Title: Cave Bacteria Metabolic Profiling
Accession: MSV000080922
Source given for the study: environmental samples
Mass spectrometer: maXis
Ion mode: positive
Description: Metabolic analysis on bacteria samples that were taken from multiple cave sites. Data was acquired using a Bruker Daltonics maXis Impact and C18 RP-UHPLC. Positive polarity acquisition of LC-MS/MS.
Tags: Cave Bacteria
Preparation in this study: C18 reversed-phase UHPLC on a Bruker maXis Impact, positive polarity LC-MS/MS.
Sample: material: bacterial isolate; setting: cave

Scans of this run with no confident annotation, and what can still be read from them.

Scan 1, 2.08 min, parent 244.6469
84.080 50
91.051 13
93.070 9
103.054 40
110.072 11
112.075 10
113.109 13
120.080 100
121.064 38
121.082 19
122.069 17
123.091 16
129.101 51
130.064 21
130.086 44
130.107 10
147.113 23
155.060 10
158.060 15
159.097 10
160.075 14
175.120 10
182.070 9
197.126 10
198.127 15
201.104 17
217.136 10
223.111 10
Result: Unknown.

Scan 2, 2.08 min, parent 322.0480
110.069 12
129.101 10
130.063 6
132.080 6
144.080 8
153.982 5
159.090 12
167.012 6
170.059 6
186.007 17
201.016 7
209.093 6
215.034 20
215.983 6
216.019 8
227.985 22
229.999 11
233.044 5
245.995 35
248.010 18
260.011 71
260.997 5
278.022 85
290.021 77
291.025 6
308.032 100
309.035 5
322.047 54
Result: Precursor loses CH4O to 290.021. Tentative formulas, best first: C15H13ClNO5+ 0.09.

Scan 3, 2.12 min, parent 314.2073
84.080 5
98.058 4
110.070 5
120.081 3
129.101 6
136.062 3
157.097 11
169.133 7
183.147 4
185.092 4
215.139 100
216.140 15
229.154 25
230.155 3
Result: Ion C15H28N3O4+, likely [M+H]+ of C15H27N3O4; structure open.
Annotated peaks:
- 84.080 = C5H10N+
- 110.070 = C5H8N3+
- 129.101 = C6H13N2O+
- 157.097 = C7H13N2O2+
- 169.133 = C9H17N2O+
- 185.092 = C8H13N2O3+
- 215.139 = C10H19N2O3+ loss of C5H9NO
- 229.154 = C11H21N2O3+ loss of C4H7NO

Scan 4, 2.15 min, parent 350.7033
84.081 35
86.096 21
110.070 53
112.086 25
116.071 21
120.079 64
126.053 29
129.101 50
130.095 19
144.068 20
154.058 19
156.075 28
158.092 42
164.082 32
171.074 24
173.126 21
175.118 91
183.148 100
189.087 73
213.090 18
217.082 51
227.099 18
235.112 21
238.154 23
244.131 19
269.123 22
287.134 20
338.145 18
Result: Fragments with one fitting formula: 116.071 C5H10NO2+, 86.096 C5H12N+, 84.081 C5H10N+.

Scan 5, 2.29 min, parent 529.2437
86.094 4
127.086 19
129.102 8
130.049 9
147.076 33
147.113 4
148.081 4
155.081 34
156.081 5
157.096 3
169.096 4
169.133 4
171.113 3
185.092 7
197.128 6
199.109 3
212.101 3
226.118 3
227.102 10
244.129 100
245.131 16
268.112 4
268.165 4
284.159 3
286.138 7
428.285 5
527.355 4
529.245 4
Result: Ion formula probably C23H37N4O10+. Another ion of the same compound would help confirm this.
Annotated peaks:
- 127.086 = C6H11N2O+
- 129.102 = C6H13N2O+
- 130.049 = C5H8NO3+
- 147.076 = C5H11N2O3+
- 155.081 = C7H11N2O2+
- 156.081 = C11H10N+
- 185.092 = C8H13N2O3+
- 197.128 = C10H17N2O2+
- 227.102 = C10H15N2O4+
- 244.129 = C10H18N3O4+
- 268.165 = C13H22N3O3+
- 286.138 = C12H20N3O5+
- 529.245 = C23H37N4O10+ (precursor)

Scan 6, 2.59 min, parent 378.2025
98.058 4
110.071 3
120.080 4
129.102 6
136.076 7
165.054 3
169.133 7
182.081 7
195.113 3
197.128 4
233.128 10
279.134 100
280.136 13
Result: [M+H]+ of C19H27N3O5; a weak lead is Val-Pro-Tyr, CC(C)C(N)C(=O)N1CCCC1C(=O)NC(Cc1ccc(O)cc1)C(=O)O or something close to it.
Chance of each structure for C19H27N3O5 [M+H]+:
- Val-Pro-Tyr, CC(C)C(N)C(=O)N1CCCC1C(=O)NC(Cc1ccc(O)cc1)C(=O)O, p=0.53
- other, p=0.47
Annotated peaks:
- 129.102 = C6H13N2O+
- 136.076 = C8H10NO+
- 169.133 = C9H17N2O+
- 182.081 = C9H12NO3+
- 197.128 = C10H17N2O2+
- 233.128 = C13H17N2O2+
- 279.134 = C14H19N2O4+ loss of C5H9NO

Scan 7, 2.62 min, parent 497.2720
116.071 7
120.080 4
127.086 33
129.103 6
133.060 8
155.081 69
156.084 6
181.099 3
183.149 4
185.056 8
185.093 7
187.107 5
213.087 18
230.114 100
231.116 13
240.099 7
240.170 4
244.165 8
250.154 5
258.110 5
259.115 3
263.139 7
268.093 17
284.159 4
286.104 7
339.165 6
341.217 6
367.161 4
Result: [M+H]+ of C22H36N6O7; a weak lead is CCC(C)C(NC(=O)C1CCCN1C(=O)CN)C(=O)N1CCCC1C(=O)NC(CC(N)=O)C(=O)O or something close to it. Likely class: Polypeptides.
Chance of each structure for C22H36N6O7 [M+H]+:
- CCC(C)C(NC(=O)C1CCCN1C(=O)CN)C(=O)N1CCCC1C(=O)NC(CC(N)=O)C(=O)O, p=0.30
- CC(C)CC(NC(=O)C1CCCN1C(=O)CN)C(=O)N1CCCC1C(=O)NC(CC(N)=O)C(=O)O (in silico), p=0.10
- other, p=0.60
Annotated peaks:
- 116.071 = C5H10NO2+
- 120.080 = C8H10N+
- 127.086 = C6H11N2O+
- 129.103 = C6H13N2O+
- 133.060 = C4H9N2O3+
- 155.081 = C7H11N2O2+
- 185.093 = C8H13N2O3+
- 187.107 = C8H15N2O3+
- 230.114 = C9H16N3O4+
- 240.099 = C10H14N3O4+
- 244.165 = C11H22N3O3+
- 263.139 = C14H19N2O3+
- 268.093 = C11H14N3O5+
- 286.104 = C11H16N3O6+

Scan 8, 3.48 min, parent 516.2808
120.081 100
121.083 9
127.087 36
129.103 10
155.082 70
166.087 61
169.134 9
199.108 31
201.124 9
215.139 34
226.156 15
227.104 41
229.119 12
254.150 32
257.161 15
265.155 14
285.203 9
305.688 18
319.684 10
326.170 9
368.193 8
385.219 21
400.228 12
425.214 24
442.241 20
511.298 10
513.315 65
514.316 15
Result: Ion C26H38N5O6+, likely [M+H]+ of C26H37N5O6; structure open. This scan alone may not settle the call.
Chance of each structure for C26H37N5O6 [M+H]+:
- CC(C)C(NC(=O)C1CCCN1C(=O)C(Cc1ccccc1)NC(=O)C1CCCN1C(=O)CN)C(=O)O (in silico), p=0.16
- other, p=0.84
Annotated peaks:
- 120.081 = C8H10N+
- 127.087 = C6H11N2O+
- 129.103 = C6H13N2O+
- 155.082 = C7H11N2O2+
- 166.087 = C9H12NO2+
- 169.134 = C9H17N2O+
- 199.108 = C9H15N2O3+
- 201.124 = C9H17N2O3+
- 215.139 = C10H19N2O3+
- 226.156 = C11H20N3O2+
- 227.104 = C10H15N2O4+
- 229.119 = C10H17N2O4+
- 254.150 = C12H20N3O3+
- 257.161 = C11H21N4O3+
- 265.155 = C14H21N2O3+
- 285.203 = C16H29O4+
- 326.170 = C15H24N3O5+
- 425.214 = C23H29N4O4+ loss of C3H9NO2
- 442.241 = C23H32N5O4+ loss of C3H6O2

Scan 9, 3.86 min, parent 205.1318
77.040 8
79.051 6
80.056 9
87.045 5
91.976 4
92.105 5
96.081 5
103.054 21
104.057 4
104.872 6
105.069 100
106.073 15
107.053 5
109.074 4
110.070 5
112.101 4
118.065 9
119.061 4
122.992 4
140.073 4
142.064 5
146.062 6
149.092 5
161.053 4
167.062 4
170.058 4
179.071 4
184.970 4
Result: Ion formula probably C12H17N2O+. This scan alone may not settle the call.
Annotated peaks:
- 77.040 = C6H5+
- 96.081 = C6H10N+
- 103.054 = C8H7+
- 105.069 = C8H9+
- 109.074 = C6H9N2+ loss of C6H8O
- 118.065 = C8H8N+ loss of C4H9NO
- 119.061 = C7H7N2+ loss of C5H10O
- 142.064 = C10H8N+ loss of C2H9NO

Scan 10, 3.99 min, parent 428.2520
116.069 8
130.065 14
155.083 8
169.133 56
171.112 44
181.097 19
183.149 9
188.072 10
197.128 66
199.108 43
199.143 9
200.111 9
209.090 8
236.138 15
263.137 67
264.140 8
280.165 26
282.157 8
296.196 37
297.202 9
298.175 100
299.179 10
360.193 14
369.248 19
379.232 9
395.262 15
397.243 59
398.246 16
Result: Precursor loses C5H8 to 360.193.

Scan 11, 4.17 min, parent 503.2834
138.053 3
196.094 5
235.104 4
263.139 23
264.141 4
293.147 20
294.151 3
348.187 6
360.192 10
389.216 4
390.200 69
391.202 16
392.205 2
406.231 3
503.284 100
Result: Ion C24H40N4NaO6+, likely [M+Na]+ of C24H40N4O6; structure open. Likely class: Polypeptides. Another ion of the same compound would help confirm this.
Annotated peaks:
- 348.187 = C16H27N3NaO4+
- 503.284 = C24H40N4NaO6+ (precursor)

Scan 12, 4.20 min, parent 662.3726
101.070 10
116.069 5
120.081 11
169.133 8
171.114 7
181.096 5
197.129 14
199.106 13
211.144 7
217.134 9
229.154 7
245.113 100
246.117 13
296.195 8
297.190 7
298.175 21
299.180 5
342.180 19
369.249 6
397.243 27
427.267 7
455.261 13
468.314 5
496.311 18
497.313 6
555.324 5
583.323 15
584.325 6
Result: Fragments with one fitting formula: 116.069 C5H10NO2+, 101.070 C4H9N2O+.

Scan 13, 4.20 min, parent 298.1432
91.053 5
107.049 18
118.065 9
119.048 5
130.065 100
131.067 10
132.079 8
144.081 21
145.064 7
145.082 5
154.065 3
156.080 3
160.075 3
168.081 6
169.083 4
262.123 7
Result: [M+H]+ of C18H19NO3; a weak lead is 1-(4-hydroxyphenyl)-4-(1H-indol-3-yl)butane-2,3-diol, Oc1ccc(CC(O)C(O)Cc2c[nH]c3ccccc23)cc1 or something close to it.
Chance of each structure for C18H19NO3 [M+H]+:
- 1-(4-hydroxyphenyl)-4-(1H-indol-3-yl)butane-2,3-diol, Oc1ccc(CC(O)C(O)Cc2c[nH]c3ccccc23)cc1, p=0.41
- other, p=0.59
Annotated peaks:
- 91.053 = C7H7+
- 107.049 = C7H7O+
- 118.065 = C8H8N+
- 119.048 = C8H7O+
- 130.065 = C9H8N+
- 144.081 = C10H10N+
- 145.064 = C10H9O+
- 168.081 = C12H10N+
- 262.123 = C18H16NO+ loss of 2 H2O

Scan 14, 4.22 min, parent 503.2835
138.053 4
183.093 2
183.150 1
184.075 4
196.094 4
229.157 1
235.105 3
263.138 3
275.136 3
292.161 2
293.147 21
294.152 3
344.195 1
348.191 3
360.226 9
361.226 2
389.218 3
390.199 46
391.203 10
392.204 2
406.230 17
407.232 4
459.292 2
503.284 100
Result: Ion C24H40N4NaO6+, likely [M+Na]+ of C24H40N4O6; structure open. Another ion of the same compound would help confirm this.

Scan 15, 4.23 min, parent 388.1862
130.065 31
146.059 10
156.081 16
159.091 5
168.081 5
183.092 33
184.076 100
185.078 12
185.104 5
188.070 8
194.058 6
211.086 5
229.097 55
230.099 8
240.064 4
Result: Tentative formulas, best first: C20H26N3O5+ 0.81; C17H30N3O5S+ 0.09. The first would be C20H25N3O5 as [M+H]+. If C20H26N3O5+: peaks explained: 229.097 C13H13N2O2+, 211.086 C13H11N2O+, 188.070 C11H10NO2+, 184.076 C12H10NO+, 183.092 C12H11N2+, 168.081 C12H10N+, 159.091 C10H11N2+, 156.081 C11H10N+, 146.059 C9H8NO+, 130.065 C9H8N+.

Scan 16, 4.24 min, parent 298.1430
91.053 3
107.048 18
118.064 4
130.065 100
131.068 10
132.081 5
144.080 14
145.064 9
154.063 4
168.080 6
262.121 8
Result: [M+H]+ of C18H19NO3; a weak lead is 1-(4-hydroxyphenyl)-4-(1H-indol-3-yl)butane-2,3-diol, Oc1ccc(CC(O)C(O)Cc2c[nH]c3ccccc23)cc1 or something close to it. Likely class: Indoles and derivatives.
Chance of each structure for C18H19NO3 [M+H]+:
- 1-(4-hydroxyphenyl)-4-(1H-indol-3-yl)butane-2,3-diol, Oc1ccc(CC(O)C(O)Cc2c[nH]c3ccccc23)cc1, p=0.41
- other, p=0.59
Annotated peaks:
- 107.048 = C7H7O+
- 118.064 = C8H8N+
- 130.065 = C9H8N+
- 132.081 = C9H10N+
- 144.080 = C10H10N+
- 145.064 = C10H9O+
- 168.080 = C12H10N+
- 262.121 = C18H16NO+ loss of 2 H2O

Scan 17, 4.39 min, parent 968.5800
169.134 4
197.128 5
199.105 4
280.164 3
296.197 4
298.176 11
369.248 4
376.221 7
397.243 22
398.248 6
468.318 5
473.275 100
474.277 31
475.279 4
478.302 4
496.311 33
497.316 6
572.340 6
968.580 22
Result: [M+H]+ of C49H77N9O11; a weak lead is CC(C)CC(NC(=O)C(Cc1ccccc1)NC(=O)C1CCCN1C(=O)C1CCCN1C(=O)C(NC(=O)C(NC(=O)C(NC(=O)C1CCCN1C(=O)C(N)C(C)O)C(C)C)C(C)C)C(C)C)C(=O)O or something close to it. Likely class: Polypeptides.
Chance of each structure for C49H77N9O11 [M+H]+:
- CC(C)CC(NC(=O)C(Cc1ccccc1)NC(=O)C1CCCN1C(=O)C1CCCN1C(=O)C(NC(=O)C(NC(=O)C(NC(=O)C1CCCN1C(=O)C(N)C(C)O)C(C)C)C(C)C)C(C)C)C(=O)O, p=0.38
- other, p=0.62

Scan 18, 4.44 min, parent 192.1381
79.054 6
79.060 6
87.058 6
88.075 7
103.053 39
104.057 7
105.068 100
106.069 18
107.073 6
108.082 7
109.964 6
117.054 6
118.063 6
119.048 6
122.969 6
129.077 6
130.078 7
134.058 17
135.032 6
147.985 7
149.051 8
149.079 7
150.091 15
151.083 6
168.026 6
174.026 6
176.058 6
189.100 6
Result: Ion C12H18NO+, likely [M+H]+ of C12H17NO; structure open.
Annotated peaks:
- 79.054 = C6H7+
- 88.075 = C4H10NO+
- 103.053 = C8H7+ loss of C4H11NO
- 105.068 = C8H9+ loss of C4H9NO
- 108.082 = C7H10N+ loss of C5H8O
- 119.048 = C8H7O+ loss of C4H11N
- 150.091 = C9H12NO+ loss of C3H6

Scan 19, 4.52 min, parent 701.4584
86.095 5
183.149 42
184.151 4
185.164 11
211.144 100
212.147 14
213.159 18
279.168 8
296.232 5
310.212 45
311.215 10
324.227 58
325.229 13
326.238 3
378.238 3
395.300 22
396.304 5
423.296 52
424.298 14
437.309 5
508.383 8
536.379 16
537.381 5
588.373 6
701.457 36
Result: Ion formula probably C37H61N6O7+.
Annotated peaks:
- 86.095 = C5H12N+
- 183.149 = C10H19N2O+
- 185.164 = C10H21N2O+
- 211.144 = C11H19N2O2+
- 213.159 = C11H21N2O2+
- 701.457 = C37H61N6O7+ (precursor)
